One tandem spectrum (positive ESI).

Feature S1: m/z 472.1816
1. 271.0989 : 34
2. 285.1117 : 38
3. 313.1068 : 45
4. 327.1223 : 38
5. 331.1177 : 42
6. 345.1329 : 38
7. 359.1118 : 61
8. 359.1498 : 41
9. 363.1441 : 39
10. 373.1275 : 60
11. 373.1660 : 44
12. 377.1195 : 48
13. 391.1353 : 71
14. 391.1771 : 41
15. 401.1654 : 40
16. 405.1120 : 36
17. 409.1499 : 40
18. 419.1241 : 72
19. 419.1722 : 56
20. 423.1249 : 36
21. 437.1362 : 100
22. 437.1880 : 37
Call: The ion is C21H30NO11+. It comes off at 287 s.

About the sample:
Source given for the study: environmental samples
MS platform: Q Exactive
Study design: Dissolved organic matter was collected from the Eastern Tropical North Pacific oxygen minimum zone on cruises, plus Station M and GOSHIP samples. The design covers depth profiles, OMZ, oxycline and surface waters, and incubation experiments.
Extract: solid phase extraction (PPL), methanol
Method: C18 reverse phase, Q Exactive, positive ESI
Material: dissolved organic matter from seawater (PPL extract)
Dataset: Lab ETNP 2017 and 2018
